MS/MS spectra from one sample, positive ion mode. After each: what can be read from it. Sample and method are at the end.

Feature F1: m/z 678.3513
mz: 145.1015, int: 94 (C11H13+) / mz: 175.1095, int: 93 / mz: 197.1388, int: 105 / mz: 209.1312, int: 147 (C16H17+) / mz: 211.1440, int: 94 / mz: 213.1655, int: 103 / mz: 215.1483, int: 151 / mz: 225.1663, int: 101 (C14H25S+) / mz: 227.1456, int: 203 (C13H23OS+) / mz: 229.0116, int: 94 / mz: 298.1711, int: 95 / mz: 314.1819, int: 93 (C12H28NO8+) / mz: 319.2390, int: 120 / mz: 337.2541, int: 360 / mz: 462.2660, int: 999 / mz: 463.2695, int: 378 / mz: 465.2802, int: 132 (C30H41O2S+) / mz: 510.1472, int: 107
Call: Best ion formula, uncertain: C32H56NO12S+. Confidence 0.65. It comes off at 273 s.

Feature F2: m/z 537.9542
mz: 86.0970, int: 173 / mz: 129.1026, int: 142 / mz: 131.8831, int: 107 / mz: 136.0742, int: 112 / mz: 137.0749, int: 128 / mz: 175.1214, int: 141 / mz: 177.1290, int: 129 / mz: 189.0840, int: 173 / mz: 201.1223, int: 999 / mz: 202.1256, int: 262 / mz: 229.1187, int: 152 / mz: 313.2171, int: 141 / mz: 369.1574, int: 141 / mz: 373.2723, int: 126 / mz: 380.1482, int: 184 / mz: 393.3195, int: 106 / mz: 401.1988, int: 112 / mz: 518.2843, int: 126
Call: Low-mass fragments fit 129.1026 C6H13N2O+, 86.0970 C5H12N+. Often a marker: 86.0970 (leucine or isoleucine immonium); isomers are possible. It comes off at 298 s.

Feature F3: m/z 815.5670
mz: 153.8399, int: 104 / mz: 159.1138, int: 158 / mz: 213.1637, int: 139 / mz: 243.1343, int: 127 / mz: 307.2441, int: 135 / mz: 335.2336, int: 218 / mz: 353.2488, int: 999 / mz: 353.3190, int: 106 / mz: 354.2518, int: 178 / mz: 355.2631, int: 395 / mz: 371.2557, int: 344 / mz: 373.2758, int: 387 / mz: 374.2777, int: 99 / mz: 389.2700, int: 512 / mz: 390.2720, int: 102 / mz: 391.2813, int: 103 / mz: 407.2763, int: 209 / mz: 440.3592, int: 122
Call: No confident match or formula. It comes off at 315 s.

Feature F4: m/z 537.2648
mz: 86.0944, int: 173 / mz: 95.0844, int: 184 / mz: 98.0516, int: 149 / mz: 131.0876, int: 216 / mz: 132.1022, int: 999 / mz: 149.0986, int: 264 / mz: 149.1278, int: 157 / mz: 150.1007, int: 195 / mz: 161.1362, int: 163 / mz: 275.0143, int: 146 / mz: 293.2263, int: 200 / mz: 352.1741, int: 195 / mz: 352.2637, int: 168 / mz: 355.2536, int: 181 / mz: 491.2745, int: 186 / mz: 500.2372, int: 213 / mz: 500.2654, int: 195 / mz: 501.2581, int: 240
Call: Low-mass fragments fit 149.1278 C6H17N2O2+, 132.1022 C6H14NO2+. It comes off at 332 s.

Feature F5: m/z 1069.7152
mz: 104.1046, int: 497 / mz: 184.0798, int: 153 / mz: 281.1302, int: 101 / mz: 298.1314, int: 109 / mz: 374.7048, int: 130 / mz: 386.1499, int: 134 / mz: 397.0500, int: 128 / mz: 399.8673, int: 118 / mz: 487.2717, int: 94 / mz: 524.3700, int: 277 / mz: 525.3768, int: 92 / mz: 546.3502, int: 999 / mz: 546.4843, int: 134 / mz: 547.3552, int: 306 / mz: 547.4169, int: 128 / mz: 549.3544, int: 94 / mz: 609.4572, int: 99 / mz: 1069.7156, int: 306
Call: Ion formula C52H108N2NaO14P2+; adduct and structure open. This ion alone may not settle the call. Some main peaks are unassigned, so the spectrum may be mixed. It comes off at 450 s.

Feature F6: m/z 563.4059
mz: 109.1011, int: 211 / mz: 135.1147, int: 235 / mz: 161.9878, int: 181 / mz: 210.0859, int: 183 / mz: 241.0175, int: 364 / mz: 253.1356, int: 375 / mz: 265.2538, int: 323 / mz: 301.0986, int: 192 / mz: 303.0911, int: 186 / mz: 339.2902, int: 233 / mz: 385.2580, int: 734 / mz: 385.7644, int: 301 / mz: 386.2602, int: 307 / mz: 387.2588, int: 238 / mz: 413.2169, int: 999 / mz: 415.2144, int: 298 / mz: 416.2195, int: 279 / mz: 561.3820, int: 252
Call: Low-mass fragments fit 109.1011 C8H13+. It comes off at 512 s.

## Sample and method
Source: Mus musculus
Mass spectrometer: maXis
Study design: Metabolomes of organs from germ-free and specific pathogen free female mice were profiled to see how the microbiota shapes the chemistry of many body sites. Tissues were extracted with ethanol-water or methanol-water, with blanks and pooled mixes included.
Run details: genotype: specific pathogen free; health: healthy; sex: female; extract: ethanol-water (9:1); method: extraction ethanol-water (9:1); C18 positive ESI
Project: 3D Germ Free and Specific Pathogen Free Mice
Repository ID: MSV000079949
